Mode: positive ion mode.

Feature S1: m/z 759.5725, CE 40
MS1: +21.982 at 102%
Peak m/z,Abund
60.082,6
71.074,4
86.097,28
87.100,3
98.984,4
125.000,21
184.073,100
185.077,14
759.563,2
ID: [M+H]+ of PC 34:2, C42H80NO8P. What was isolated is the M+1 isotope of that ion. Retention 8.6 min.

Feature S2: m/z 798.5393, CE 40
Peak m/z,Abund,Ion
60.082,6,C3H10N+
71.074,5,
86.097,31,C5H12N+
98.985,3,
125.000,20,
184.073,100,
ID: Likely formula C42H82NO8P ([M+K]+, ion C42H82KNO8P+). Another ion of the same compound would help confirm this. The spectrum may be mixed. Retention 8.9 min.

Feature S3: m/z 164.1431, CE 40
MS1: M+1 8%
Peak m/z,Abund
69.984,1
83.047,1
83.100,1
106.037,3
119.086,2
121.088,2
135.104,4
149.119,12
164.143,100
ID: The ion is C11H18N+. This scan alone may not settle the call. Retention 8.7 min.

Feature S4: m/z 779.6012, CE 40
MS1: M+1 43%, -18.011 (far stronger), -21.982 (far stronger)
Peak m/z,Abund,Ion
55.055,10,C4H7+
67.055,25,C5H7+
69.071,14,C5H9+
71.074,23,
79.055,24,C6H7+
81.070,24,C6H9+
83.086,10,C6H11+
86.097,100,C5H12N+
91.055,11,C7H7+
93.070,15,C7H9+
95.086,18,C7H11+
107.086,10,C8H11+
109.102,13,C8H13+
125.000,13,
146.981,44,
159.929,8,
184.073,16,
326.928,8,
388.293,23,
389.295,23,
433.077,8,
437.453,9,
478.328,17,
504.344,19,
596.536,39,
720.529,76,C40H76NNaO6P+ (C3H9N lost)
741.584,10,
779.605,53,precursor
ID: Probably SM 38:2;O2, C43H85N2O6P, as [M+Na]+. Retention 8.8 min.

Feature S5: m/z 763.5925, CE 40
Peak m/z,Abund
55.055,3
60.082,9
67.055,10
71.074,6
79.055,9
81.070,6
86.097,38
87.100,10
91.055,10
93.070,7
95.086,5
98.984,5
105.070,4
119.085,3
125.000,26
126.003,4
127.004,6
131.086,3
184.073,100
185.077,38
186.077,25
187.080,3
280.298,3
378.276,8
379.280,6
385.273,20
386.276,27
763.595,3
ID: By mass alone: 93.070 C7H9+, 91.055 C7H7+, 86.097 C5H12N+, 81.070 C6H9+, 79.055 C6H7+, 67.055 C5H7+, 60.082 C3H10N+. Formula: undetermined. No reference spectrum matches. The spectrum may be mixed. Retention 8.6 min.

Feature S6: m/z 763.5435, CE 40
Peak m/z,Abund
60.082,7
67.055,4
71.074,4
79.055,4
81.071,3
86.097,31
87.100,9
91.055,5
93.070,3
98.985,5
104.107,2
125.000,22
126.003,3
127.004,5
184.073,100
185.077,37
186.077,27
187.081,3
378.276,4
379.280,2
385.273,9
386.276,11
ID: By mass alone: 86.097 C5H12N+, 60.082 C3H10N+. Formula: undetermined. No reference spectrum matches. The spectrum may be mixed. Retention 8.9 min.

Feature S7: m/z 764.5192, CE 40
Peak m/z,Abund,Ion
57.071,4,
60.082,9,C3H10N+
67.055,6,C5H7+
71.074,7,
72.077,3,
79.055,5,C6H7+
81.070,4,C6H9+
86.097,38,C5H12N+
87.100,15,
91.055,7,C7H7+
93.070,4,
95.086,4,C7H11+
98.984,6,H4O4P+
102.128,5,C6H16N+
105.070,3,
117.070,3,
125.000,27,C2H6O4P+
126.003,4,
127.004,11,C5H3O4+
131.085,3,
184.073,100,C5H15NO4P+
185.076,46,
186.077,47,C8H12NO4+
187.081,12,
385.274,3,
386.276,6,
387.280,3,
623.503,12,
ID: Best ion formula, uncertain: C43H75NO8P+. The spectrum may be mixed. Retention 8.7 min.

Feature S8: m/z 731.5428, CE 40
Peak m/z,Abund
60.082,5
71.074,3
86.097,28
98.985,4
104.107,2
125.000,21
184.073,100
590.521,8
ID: By mass alone: 86.097 C5H12N+, 60.082 C3H10N+. Formula: undetermined. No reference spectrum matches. The spectrum may be mixed. Retention 8.8 min.

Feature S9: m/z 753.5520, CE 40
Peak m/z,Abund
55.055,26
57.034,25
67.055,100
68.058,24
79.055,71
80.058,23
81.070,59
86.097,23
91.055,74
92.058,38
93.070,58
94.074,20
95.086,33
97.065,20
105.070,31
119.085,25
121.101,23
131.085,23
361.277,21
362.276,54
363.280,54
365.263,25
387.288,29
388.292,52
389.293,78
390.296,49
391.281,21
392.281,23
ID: By mass alone: 131.085 C10H11+, 121.101 C9H13+, 119.085 C9H11+, 105.070 C8H9+, 95.086 C7H11+, 93.070 C7H9+, 91.055 C7H7+, 86.097 C5H12N+, 81.070 C6H9+, 79.055 C6H7+, 67.055 C5H7+, 57.034 C3H5O+, 55.055 C4H7+. Possible markers: 91.055 (benzyl or tropylium), 86.097 (leucine or isoleucine immonium). Formula: undetermined. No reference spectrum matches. Retention 8.6 min.

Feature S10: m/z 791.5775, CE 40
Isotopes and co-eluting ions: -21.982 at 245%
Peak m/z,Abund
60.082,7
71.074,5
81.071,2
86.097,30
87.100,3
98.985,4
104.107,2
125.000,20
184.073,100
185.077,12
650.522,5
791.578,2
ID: Probably PC O-38:7, C46H80NO7P, as [M+H]+. What was isolated is the M+1 isotope of that ion. Retention 8.7 min.

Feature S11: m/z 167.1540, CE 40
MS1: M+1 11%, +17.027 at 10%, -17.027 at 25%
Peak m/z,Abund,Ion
70.066,1,C4H8N+ (C6H11N lost)
78.879,1,
84.960,7,
96.080,1,C6H10N+ (C4H9N lost)
98.060,1,
98.097,2,C6H12N+ (C4H7N lost)
107.086,1,C8H11+ (C2H8N2 lost)
111.091,1,C6H11N2+ (C4H8 lost)
121.101,1,C9H13+ (CH6N2 lost)
122.096,1,C8H12N+ (C2H7N lost)
124.099,1,
124.112,1,C8H14N+ (C2H5N lost)
125.071,6,
125.107,3,C7H13N2+ (C3H6 lost)
126.127,2,C8H16N+ (C2H3N lost)
138.115,1,
139.123,6,C8H15N2+ (C2H4 lost)
149.023,1,
167.154,100,precursor
ID: The ion is C10H19N2+. Retention 8.6 min.

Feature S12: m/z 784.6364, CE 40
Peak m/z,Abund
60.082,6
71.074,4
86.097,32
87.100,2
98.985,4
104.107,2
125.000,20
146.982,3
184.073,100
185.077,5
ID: Probably SM 40:3;O2, C45H87N2O6P, as [M+H]+. What was isolated is the M+1 isotope of that ion. The spectrum may be mixed. Retention 8.8 min.

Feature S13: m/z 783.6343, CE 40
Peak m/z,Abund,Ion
55.055,3,
56.050,2,
57.071,4,C4H9+
60.082,6,C3H10N+
67.055,4,
69.071,3,
71.074,8,
71.086,2,
81.070,4,
86.097,46,C5H12N+
87.100,4,
95.086,4,
98.985,5,H4O4P+
104.107,2,
109.101,2,
125.000,22,C2H6O4P+
146.982,23,
184.073,100,C5H15NO4P+
185.077,6,
578.522,2,
600.504,12,
724.495,10,
ID: A weak lead: SM 40:3;O2, C45H87N2O6P, [M+H]+. The spectrum may be mixed. Retention 8.8 min.

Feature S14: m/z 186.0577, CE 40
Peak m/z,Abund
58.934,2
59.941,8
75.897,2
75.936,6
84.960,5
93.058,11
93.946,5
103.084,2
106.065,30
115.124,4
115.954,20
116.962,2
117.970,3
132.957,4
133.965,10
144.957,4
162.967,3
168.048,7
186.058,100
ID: Mass differences fit H2O to 168.048. By mass alone: 106.065 C7H8N+. Formula: undetermined. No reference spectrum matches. Retention 8.7 min.

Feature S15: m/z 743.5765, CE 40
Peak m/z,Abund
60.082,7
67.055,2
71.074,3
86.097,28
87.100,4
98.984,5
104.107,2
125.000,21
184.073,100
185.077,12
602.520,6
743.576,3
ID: Probably PC O-34:3, C42H80NO7P, as [M+H]+. What was isolated is the M+1 isotope of that ion. Retention 8.6 min.

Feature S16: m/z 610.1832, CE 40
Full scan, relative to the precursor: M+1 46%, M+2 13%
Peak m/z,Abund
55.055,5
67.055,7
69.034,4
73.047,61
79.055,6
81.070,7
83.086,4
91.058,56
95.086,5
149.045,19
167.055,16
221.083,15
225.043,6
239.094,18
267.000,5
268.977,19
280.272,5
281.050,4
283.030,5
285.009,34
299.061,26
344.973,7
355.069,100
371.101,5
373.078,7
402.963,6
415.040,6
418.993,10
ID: Reads as siloxane background ion. Retention 8.7 min.

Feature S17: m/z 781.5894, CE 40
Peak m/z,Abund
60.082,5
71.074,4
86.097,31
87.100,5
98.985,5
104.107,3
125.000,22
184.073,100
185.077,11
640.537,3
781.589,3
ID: Best ion formula, uncertain: C45H83NO7P+. Retention 8.8 min.

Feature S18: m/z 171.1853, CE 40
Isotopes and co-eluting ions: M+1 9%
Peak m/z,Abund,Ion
55.055,5,C4H7+
72.045,11,
72.081,7,C4H10N+ (C6H13N lost)
83.086,2,
89.071,11,
100.112,100,C6H14N+ (C4H9N lost)
128.143,5,C8H18N+ (C2H5N lost)
171.185,3,precursor
ID: Likely formula C10H22N2 ([M+H]+, ion C10H23N2+). Retention 8.8 min.

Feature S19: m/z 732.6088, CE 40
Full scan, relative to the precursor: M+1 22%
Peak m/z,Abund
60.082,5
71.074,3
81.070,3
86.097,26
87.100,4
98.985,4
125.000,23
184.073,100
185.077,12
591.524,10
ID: The ion is C41H84N2O6P+. What was isolated is the M+1 isotope of that ion. Retention 8.9 min.

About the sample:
Species: Mus musculus
Instrument: Thermo Q Exactive Plus Orbitrap
Run details: method: positive ion mode, reversed phase C18; treatment: sham surgery (control); material: heart; genotype: Fgf21 floxed control (wild type); time: 2 weeks post-surgery
Title: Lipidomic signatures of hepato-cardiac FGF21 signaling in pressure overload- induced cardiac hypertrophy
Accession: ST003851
